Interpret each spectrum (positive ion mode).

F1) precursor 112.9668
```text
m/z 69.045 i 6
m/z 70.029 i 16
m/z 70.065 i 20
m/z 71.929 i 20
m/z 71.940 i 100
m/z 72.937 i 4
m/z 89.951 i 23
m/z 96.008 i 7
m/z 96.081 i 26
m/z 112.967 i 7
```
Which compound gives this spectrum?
No confident formula. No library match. Observed at 543 s.

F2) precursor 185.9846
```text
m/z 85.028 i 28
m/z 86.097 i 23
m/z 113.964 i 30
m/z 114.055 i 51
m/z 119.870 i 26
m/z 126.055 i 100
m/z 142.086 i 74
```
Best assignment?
No confident formula. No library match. Observed at 551 s.

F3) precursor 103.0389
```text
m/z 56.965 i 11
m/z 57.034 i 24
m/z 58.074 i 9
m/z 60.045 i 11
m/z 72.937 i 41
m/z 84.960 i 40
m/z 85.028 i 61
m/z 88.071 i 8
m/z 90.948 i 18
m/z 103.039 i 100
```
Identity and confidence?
Ion C4H7O3+, likely [M+H]+ of C4H6O3; structure open. Observed at 497 s.

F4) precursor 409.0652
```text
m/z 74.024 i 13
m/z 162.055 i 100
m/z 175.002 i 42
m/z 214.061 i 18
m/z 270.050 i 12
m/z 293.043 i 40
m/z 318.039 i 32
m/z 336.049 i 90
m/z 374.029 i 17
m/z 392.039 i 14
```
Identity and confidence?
Neutral losses: NH3 to 392.039, H2O + NH3 to 374.029. Ranked ion formulas (unconfirmed): C12H17N4O10S+ (90% of fragment height). If right, neutral C12H16N4O10S, [M+H]+. Assuming C12H17N4O10S+: main product ions: 392.039 C12H14N3O10S+, 374.029 C12H12N3O9S+, 336.049 C10H14N3O8S+, 318.039 C10H12N3O7S+, 293.043 C9H13N2O7S+, 214.061 C11H8N3O2+, 162.055 C9H8NO2+, 74.024 C2H4NO2+. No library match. Observed at 512 s.

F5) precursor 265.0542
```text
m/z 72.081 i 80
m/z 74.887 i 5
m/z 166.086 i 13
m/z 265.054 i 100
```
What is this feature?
Ion formula C8H10N4NaO5+; adduct and structure open. Another ion of the same compound would help confirm this. Observed at 540 s.

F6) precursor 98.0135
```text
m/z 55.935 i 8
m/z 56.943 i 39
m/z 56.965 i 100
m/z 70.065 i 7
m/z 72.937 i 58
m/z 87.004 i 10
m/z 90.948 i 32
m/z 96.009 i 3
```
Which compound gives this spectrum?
Likely inorganic or metal-containing ion. (p = 0.80). Observed at 514 s.

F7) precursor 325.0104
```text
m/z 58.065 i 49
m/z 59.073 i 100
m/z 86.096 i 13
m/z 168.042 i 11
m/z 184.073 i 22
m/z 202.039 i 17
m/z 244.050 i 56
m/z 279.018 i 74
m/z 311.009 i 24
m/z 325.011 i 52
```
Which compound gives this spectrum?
Fragments with one fitting formula: 86.096 C5H12N+, 58.065 C3H8N+. No confident formula. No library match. Observed at 499 s.

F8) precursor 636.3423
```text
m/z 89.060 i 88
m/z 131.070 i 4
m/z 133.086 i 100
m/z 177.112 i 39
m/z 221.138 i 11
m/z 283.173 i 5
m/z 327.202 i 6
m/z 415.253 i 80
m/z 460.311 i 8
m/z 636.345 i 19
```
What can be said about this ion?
Fragments with one fitting formula: 133.086 C6H13O3+, 89.060 C4H9O2+. Possible markers: 133.086 (polyethylene glycol unit), 89.060 (polyethylene glycol unit). No confident formula. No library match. Observed at 540 s.

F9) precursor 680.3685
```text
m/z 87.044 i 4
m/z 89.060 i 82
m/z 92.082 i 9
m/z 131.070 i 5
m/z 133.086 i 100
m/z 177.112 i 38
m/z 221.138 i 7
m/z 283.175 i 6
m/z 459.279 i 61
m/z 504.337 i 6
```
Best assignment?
Fragments with one fitting formula: 133.086 C6H13O3+, 89.060 C4H9O2+. Possible markers: 133.086 (polyethylene glycol unit), 89.060 (polyethylene glycol unit). No confident formula. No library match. Observed at 552 s.

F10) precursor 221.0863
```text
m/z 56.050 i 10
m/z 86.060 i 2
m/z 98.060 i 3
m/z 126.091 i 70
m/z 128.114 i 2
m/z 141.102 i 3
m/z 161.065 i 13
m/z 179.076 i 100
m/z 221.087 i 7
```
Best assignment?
Ion formula C9H16ClN2O2+; adduct and structure open. What was isolated is the M+2 isotope of that ion. Observed at 577 s.

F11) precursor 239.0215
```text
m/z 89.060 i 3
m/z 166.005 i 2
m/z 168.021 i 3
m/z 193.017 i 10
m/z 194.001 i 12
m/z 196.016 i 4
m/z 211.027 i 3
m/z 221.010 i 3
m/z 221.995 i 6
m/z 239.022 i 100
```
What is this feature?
Ion C10H8ClN2O3+, likely [M+H]+ of C10H7ClN2O3; structure open. (p = 0.78). Observed at 510 s.
Annotated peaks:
- 239.022 = C10H8ClN2O3+ precursor
- 221.995 = C10H5ClNO3+
- 221.010 = C10H6ClN2O2+
- 211.027 = C9H8ClN2O2+
- 196.016 = C9H7ClNO2+
- 194.001 = C9H5ClNO2+
- 193.017 = C9H6ClN2O+
- 168.021 = C8H7ClNO+
- 166.005 = C8H5ClNO+

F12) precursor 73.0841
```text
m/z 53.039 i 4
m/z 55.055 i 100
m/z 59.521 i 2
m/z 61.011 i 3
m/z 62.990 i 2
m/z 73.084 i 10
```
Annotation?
Ion formula C4H10N+; adduct and structure open. What was isolated is the M+1 isotope of that ion. (p = 0.98). Observed at 578 s.

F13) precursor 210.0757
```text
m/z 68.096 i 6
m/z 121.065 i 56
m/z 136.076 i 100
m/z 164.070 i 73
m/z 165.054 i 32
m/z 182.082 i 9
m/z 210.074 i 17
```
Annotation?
Tentatively N-Formyl-tyrosine, O=CNC(Cc1ccc(O)cc1)C(=O)O (C10H11NO4, [M+H]+). Class: Carboxylic acids and derivatives. (p = 0.67). Observed at 499 s.
Annotated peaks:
- 210.074 = C10H12NO4+ precursor
- 165.054 = C9H9O3+
- 164.070 = C9H10NO2+
- 136.076 = C8H10NO+
- 121.065 = C8H9O+
Ranked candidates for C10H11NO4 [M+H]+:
- N-Formyl-tyrosine, O=CNC(Cc1ccc(O)cc1)C(=O)O (67%)
- [5-(2-formamidoethyl)-2-hydroxyphenyl] formate, O=CNCCc1ccc(O)c(OC=O)c1 (4%)
- not listed (29%)

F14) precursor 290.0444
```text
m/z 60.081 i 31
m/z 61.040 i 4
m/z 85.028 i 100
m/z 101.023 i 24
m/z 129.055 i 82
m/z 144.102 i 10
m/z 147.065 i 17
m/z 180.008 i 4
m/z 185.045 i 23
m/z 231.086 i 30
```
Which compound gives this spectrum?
Fragments with one fitting formula: 147.065 C6H11O4+, 129.055 C6H9O3+, 101.023 C4H5O3+, 85.028 C4H5O2+, 60.081 C3H10N+. Possible markers: 85.028 (the acylcarnitine marker). Ranked ion formulas (unconfirmed): C9H12N3O6S+ (71% of fragment height). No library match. Observed at 498 s.

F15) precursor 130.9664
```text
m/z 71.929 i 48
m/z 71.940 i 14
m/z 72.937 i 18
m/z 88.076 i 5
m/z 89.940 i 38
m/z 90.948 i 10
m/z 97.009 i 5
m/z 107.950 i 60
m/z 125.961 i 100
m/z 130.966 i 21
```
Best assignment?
Likely inorganic or metal-containing ion. (p = 0.80). Observed at 547 s.

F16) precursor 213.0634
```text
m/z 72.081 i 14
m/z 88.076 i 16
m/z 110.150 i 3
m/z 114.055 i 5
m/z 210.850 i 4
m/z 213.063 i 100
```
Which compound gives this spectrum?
Ion formula probably C10H10N2NaO2+. Another ion of the same compound would help confirm this. Observed at 528 s.

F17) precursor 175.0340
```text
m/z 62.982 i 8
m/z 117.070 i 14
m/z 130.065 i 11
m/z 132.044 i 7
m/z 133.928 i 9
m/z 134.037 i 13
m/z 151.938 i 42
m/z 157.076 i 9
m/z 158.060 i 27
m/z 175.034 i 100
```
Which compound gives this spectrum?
Likely inorganic or metal-containing ion. A better scan would help confirm this. (p = 0.78). Observed at 548 s.

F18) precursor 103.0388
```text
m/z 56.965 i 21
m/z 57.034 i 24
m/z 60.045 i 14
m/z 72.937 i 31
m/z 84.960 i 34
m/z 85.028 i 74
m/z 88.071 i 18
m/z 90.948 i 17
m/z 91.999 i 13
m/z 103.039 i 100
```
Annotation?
Ion formula C4H7O3+; adduct and structure open. May be an in-source fragment. Observed at 569 s.

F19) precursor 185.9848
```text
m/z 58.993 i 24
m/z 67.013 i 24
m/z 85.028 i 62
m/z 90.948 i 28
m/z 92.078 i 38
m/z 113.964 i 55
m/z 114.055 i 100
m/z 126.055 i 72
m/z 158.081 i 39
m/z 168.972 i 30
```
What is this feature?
No confident formula. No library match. Observed at 513 s.

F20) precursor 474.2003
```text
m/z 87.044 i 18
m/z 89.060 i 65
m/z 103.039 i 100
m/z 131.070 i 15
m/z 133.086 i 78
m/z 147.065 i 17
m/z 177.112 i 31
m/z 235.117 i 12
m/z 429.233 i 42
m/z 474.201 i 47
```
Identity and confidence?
Fragments with one fitting formula: 147.065 C6H11O4+, 133.086 C6H13O3+, 131.070 C6H11O3+, 103.039 C4H7O3+, 89.060 C4H9O2+, 87.044 C4H7O2+. Possible markers: 133.086 (polyethylene glycol unit), 89.060 (polyethylene glycol unit). No confident formula. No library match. Observed at 568 s.

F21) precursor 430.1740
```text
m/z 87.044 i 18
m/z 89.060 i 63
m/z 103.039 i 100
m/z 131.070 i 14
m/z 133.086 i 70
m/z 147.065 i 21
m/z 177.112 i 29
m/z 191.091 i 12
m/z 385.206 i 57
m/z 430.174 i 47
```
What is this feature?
Ranked ion formulas (unconfirmed): C16H32NO10S+ (89% of fragment height). Assuming C16H32NO10S+: fragments: 191.091 C8H15O5+, 177.112 C8H17O4+, 147.065 C6H11O4+, 133.086 C6H13O3+, 131.070 C6H11O3+, 103.039 C4H7O3+, 89.060 C4H9O2+, 87.044 C4H7O2+. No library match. Observed at 554 s.

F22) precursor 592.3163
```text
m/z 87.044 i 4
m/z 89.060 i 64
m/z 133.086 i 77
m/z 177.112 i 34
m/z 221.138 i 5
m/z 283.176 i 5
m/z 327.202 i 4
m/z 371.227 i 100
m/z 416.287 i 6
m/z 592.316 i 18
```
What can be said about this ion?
Ion formula probably C24H50NO15+. (p = 0.64). Observed at 527 s.
Annotated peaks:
- 592.316 = C24H50NO15+ precursor
- 371.227 = C16H35O9+
- 283.176 = C12H27O7+
- 221.138 = C10H21O5+
- 177.112 = C8H17O4+
- 133.086 = C6H13O3+
- 89.060 = C4H9O2+
- 87.044 = C4H7O2+

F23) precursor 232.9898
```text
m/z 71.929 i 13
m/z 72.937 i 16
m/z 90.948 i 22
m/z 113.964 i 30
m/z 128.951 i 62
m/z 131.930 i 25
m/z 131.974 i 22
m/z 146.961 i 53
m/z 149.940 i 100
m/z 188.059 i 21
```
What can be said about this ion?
Likely inorganic or metal-containing ion. (p = 0.80). Observed at 544 s.

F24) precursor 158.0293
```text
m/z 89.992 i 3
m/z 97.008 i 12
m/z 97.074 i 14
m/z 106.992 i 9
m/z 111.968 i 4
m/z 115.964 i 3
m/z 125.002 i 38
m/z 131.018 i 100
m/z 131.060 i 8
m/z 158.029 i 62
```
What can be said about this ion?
Neutral losses: HCN to 131.018. No confident formula. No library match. Observed at 543 s.

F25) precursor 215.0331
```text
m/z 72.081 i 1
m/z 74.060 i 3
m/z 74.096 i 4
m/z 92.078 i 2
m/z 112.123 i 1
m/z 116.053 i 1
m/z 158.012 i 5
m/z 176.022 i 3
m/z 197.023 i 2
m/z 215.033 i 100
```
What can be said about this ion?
Tentatively 8-chlorotheophylline, Cn1c(=O)c2[nH]c(Cl)nc2n(C)c1=O (C7H7ClN4O2, [M+H]+). Observed at 567 s.

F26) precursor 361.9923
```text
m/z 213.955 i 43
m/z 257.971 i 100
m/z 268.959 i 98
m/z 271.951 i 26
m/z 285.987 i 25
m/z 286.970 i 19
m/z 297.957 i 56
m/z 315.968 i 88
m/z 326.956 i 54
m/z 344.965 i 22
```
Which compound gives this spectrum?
Likely inorganic or metal-containing ion. (p = 0.80). Observed at 565 s.

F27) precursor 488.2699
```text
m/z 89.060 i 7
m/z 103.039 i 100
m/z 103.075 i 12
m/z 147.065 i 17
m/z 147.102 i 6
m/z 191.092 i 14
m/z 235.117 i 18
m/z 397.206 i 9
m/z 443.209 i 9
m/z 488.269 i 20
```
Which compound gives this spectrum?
Ion C20H42NO12+, likely [M+NH4]+ of C20H38O12; structure open. Class: Carboxylic acids and derivatives. (p = 0.89). Observed at 574 s.
Annotated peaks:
- 488.269 = C20H42NO12+ precursor
- 397.206 = C17H33O10+
- 235.117 = C10H19O6+
- 191.092 = C8H15O5+
- 147.102 = C7H15O3+
- 147.065 = C6H11O4+
- 103.075 = C5H11O2+
- 103.039 = C4H7O3+
- 89.060 = C4H9O2+
Ranked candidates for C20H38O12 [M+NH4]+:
- CCOC(=O)COCCOCCOCCOCCOCCOCCOCCOCC(=O)O (in silico) (15%)
- COC(=O)CCOCCOCCOCCOCCOCCOCCOCCOCC(=O)O (13%)
- COC(=O)COCCOCCOCCOCCOCCOCCOCCOCC(=O)OC (4%)
- CC(=O)OCCOCCOCCOCCOCCOCCOCCOCCOCC(=O)O (3%)
- not listed (65%)

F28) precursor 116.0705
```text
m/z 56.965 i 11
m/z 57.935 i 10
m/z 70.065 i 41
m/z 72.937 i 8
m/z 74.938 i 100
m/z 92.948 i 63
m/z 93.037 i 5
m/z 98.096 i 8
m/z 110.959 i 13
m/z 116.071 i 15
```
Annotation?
Ion formula C5H10NO2+; adduct and structure open. Some main peaks are unassigned, so the spectrum may be mixed. Observed at 535 s.

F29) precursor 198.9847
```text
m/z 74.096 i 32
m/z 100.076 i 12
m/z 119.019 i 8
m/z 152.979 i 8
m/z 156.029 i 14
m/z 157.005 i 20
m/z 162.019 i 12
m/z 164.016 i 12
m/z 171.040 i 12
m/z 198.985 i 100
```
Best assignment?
Reads as calcium adduct ion (CaC5H7N2O2S+). (p = 0.63). Observed at 575 s.

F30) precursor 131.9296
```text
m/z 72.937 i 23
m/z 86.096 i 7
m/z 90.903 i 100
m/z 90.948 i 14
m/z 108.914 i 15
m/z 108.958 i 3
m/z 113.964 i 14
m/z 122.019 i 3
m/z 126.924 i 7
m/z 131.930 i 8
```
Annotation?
Likely inorganic or metal-containing ion. (p = 0.80). Observed at 502 s.

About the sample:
Organism: Homo sapiens
Method: LC-MS/MS positive, data-dependent MS2 setting IE1
Material: plasma
Project: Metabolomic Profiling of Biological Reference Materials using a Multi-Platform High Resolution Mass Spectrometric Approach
Tags: Metabolomics, Biofluid
